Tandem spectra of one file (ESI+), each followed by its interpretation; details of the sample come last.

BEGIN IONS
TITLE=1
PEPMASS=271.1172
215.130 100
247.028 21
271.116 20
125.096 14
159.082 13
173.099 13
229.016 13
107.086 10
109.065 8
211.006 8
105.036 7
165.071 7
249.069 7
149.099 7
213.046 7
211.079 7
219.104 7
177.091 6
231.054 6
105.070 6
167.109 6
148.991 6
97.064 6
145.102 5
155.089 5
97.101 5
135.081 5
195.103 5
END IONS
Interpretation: Formula candidates: C13H19O6+ (score 0.57, explains 64%). The first would be C13H18O6 as [M+H]+. Under C13H19O6+: fragment formulas: 215.130 C11H19O4+, 195.103 C11H15O3+, 177.091 C11H13O2+, 173.099 C12H13O+, 167.109 C10H15O2+, 159.082 C11H11O+, 149.099 C10H13O+, 145.102 C11H13+, 135.081 C9H11O+, 125.096 C8H13O+, 109.065 C7H9O+, 107.086 C8H11+, 105.070 C8H9+, 105.036 C7H5O+, 97.101 C7H13+, 97.064 C6H9O+. RT = 3.0 min

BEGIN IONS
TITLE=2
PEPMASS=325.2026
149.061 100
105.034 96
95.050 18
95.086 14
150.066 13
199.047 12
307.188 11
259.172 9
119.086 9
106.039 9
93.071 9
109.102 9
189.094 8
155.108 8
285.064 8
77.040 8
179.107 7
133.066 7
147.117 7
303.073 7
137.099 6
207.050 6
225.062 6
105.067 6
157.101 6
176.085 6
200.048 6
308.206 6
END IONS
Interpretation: Ion C18H29O5+, likely [M+H]+ of C18H28O5; structure open. Class: Benzene and substituted derivatives. RT = 6.0 min.
Possible structures for C18H28O5 [M+H]+ (probability): 2-[2-[2-(2-methylbutoxy)ethoxy]ethoxy]ethyl benzoate, CCC(C)COCCOCCOCCOC(=O)c1ccccc1, p=27%; 2-[2-(2-pentoxyethoxy)ethoxy]ethyl benzoate, CCCCCOCCOCCOCCOC(=O)c1ccccc1, p=24%; something else, p=49%
Assigned peaks: 77.040 = C6H5+; 93.071 = C7H9+; 95.050 = C6H7O+; 95.086 = C7H11+; 105.034 = C7H5O+; 109.102 = C8H13+; 119.086 = C9H11+; 133.066 = C9H9O+; 137.099 = C9H13O+; 147.117 = C11H15+; 149.061 = C9H9O2+; 155.108 = C9H15O2+; 157.101 = C12H13+; 179.107 = C11H15O2+; 259.172 = C17H23O2+ (loss of CH6O3)

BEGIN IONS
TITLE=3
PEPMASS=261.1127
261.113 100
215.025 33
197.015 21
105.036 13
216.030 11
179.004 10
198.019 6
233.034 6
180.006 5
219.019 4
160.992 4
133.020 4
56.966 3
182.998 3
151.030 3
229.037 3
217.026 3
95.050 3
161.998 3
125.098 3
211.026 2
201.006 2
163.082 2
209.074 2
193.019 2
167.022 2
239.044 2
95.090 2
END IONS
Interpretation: Ion formula probably C13H18NaO4+. Another ion of the same compound would help confirm this. RT = 4.6 min

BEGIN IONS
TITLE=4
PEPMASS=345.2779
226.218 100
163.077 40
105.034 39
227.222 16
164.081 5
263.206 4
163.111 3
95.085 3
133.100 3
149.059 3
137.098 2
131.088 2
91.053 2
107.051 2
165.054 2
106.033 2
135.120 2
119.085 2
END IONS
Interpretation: Likely CCCCCCCCCCCC(=O)NCCN(CCO)CC(=O)O or a close isomer (C18H36N2O4, [M+H]+). RT = 5.1 min.
Possible structures for C18H36N2O4 [M+H]+ (probability): CCCCCCCCCCCC(=O)NCCN(CCO)CC(=O)O, p=74%; something else, p=26%
Assigned peaks: 105.034 = C7H5O+; 163.077 = C10H11O2+; 226.218 = C14H28NO+

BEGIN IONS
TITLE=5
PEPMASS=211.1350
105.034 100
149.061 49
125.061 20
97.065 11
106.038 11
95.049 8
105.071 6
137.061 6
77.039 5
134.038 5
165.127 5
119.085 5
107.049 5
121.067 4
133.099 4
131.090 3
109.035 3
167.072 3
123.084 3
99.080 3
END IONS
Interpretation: Ion C12H19O3+, likely [M+H]+ of C12H18O3; structure open. A better scan would help confirm this. RT = 3.3 min.
Assigned peaks: 77.039 = C6H5+; 95.049 = C6H7O+; 97.065 = C6H9O+; 105.034 = C7H5O+; 105.071 = C8H9+; 107.049 = C7H7O+; 119.085 = C9H11+ (loss of C3H8O3); 121.067 = C8H9O+ (loss of C4H10O2); 125.061 = C7H9O2+ (loss of C5H10O); 137.061 = C8H9O2+ (loss of C4H10O); 149.061 = C9H9O2+ (loss of C3H10O); 165.127 = C11H17O+ (loss of CH2O2)

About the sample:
Species: Homo sapiens
Acquired on: maXis
Preparation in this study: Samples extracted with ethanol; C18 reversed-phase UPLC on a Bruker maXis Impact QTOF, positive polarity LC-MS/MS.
Method: C18 RP-UPLC maXis Impact positive mode
Material: oral cavity swab
Clinical group: healthy late preterm infant
Keywords: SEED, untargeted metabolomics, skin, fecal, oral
